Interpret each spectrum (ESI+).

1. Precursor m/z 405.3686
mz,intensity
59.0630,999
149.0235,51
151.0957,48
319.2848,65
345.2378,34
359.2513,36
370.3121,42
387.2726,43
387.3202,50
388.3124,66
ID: Ion formula probably C22H49N2O4+. This ion alone may not settle the call. RT = 2.7 min

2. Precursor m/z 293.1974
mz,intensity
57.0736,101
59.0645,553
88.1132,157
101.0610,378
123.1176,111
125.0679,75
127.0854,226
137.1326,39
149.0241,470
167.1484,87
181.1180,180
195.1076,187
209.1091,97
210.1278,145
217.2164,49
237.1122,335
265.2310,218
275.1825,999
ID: By mass alone: 101.0610 C5H9O2+, 88.1132 C5H14N+. No formula scored well. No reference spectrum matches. RT = 2.9 min

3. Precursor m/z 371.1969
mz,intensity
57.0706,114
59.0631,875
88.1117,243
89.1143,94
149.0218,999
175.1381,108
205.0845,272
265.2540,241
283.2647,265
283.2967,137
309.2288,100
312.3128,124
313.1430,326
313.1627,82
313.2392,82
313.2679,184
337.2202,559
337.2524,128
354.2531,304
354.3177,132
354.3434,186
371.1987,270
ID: Ion formula probably C21H27N2O4+. This scan alone may not settle the call. Much of the strong signal is not assigned to this ion. RT = 3.0 min

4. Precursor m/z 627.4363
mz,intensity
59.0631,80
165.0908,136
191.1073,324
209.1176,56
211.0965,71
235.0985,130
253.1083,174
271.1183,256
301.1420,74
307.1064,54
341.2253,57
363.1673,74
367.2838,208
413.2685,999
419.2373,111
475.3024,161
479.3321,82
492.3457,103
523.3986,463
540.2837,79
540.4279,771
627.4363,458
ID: Ion formula probably C37H59N2O6+. Confidence 0.53. RT = 3.3 min.
Assigned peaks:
627.4363: C37H59N2O6+ (precursor)
523.3986: C31H55O6+
479.3321: C35H43O+
271.1183: C13H19O6+
253.1083: C13H17O5+
235.0985: C13H15O4+
211.0965: C11H15O4+
209.1176: C12H17O3+
191.1073: C12H15O2+
165.0908: C10H13O2+

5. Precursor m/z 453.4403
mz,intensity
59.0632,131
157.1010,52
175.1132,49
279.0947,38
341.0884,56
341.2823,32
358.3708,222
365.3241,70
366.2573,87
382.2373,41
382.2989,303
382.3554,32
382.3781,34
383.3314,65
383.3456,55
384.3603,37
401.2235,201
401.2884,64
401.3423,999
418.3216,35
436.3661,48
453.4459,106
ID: Ion formula probably C28H57N2O2+. This ion alone may not settle the call. Much of the strong signal is not assigned to this ion. RT = 3.7 min

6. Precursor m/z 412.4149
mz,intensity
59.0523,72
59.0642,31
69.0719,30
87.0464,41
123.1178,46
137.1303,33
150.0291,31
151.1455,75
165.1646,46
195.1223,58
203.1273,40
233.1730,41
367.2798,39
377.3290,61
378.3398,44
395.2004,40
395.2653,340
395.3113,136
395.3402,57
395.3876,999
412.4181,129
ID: Ion formula probably C26H54NO2+. Confidence 0.89. RT = 3.7 min.
Assigned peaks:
412.4181: C26H54NO2+ (precursor)
395.3876: C26H51O2+ (NH3 lost)
165.1646: C12H21+
123.1178: C9H15+

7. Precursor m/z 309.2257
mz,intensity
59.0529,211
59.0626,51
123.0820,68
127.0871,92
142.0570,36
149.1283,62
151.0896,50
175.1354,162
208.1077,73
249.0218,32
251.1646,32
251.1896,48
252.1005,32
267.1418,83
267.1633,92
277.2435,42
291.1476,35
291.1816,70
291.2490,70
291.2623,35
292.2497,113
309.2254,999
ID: By mass alone: 149.1283 C6H17N2O2+. No formula scored well. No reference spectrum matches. RT = 3.8 min

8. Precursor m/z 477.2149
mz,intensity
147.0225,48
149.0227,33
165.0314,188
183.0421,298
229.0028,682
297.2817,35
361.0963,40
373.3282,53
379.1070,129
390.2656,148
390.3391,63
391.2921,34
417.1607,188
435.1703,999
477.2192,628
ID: Ion formula probably C22H39O7P2+. Confidence 0.74. RT = 3.9 min.
Assigned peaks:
477.2192: C22H39O7P2+ (precursor)
435.1703: C19H33O7P2+ (C3H6 lost)
417.1607: C19H31O6P2+ (C3H8O lost)
379.1070: C15H25O7P2+ (C7H14 lost)
361.0963: C15H23O6P2+
229.0028: C5H11O6P2+
165.0314: C5H10O4P+

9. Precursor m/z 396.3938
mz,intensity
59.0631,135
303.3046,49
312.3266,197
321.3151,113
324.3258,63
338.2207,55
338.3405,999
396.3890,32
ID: Candidate ion formulas, none certain: C24H50N3O+ (74% of fragment height). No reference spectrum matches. RT = 4.0 min

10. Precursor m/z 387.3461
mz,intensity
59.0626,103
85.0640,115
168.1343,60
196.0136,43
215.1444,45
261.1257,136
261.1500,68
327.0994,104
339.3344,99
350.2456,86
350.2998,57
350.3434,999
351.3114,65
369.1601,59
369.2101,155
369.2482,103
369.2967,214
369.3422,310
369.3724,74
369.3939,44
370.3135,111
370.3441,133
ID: Ion formula probably C23H47O4+. This scan alone may not settle the call. Much of the strong signal is not assigned to this ion. RT = 4.0 min

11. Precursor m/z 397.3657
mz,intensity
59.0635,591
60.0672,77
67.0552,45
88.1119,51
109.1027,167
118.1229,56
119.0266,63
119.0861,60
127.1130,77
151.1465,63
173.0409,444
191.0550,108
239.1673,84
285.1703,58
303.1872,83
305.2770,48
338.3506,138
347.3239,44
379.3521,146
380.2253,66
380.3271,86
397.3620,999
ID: By mass alone: 127.1130 C8H15O+, 119.0861 C9H11+, 118.1229 C6H16NO+, 88.1119 C5H14N+, 67.0552 C5H7+. No formula scored well. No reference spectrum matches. RT = 4.1 min

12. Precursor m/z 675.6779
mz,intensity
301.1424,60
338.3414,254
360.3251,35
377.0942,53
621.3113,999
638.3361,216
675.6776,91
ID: Ion formula C44H87N2O2+; adduct and structure open. This scan alone may not settle the call. Much of the strong signal is not assigned to this ion. RT = 4.5 min

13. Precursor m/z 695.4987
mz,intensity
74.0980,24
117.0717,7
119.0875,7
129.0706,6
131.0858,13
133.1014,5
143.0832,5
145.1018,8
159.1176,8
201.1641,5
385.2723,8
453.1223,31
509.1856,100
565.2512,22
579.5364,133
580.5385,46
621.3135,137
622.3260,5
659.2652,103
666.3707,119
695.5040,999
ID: By mass alone: 159.1176 C12H15+, 145.1018 C11H13+, 131.0858 C10H11+. No formula scored well. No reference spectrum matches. RT = 4.7 min

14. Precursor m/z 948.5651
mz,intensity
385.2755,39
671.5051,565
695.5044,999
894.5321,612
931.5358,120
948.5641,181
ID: Ion formula probably C51H83NO13P+. Confidence 0.78. RT = 4.8 min.
Assigned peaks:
948.5641: C51H83NO13P+ (precursor)
931.5358: C51H80O13P+ (NH3 lost)
894.5321: C51H77NO10P+ (3 H2O lost)
695.5044: C40H72O7P+

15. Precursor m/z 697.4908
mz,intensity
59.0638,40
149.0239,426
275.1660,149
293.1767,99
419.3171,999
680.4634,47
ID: Candidate ion formulas, none certain: C40H65N4O6+ (81% of fragment height). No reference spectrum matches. RT = 4.8 min

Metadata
Sample origin: Mus musculus
Sex: female
Method: QTOF positive mode
Time: 1 year old
Material: retinal tissue
Study: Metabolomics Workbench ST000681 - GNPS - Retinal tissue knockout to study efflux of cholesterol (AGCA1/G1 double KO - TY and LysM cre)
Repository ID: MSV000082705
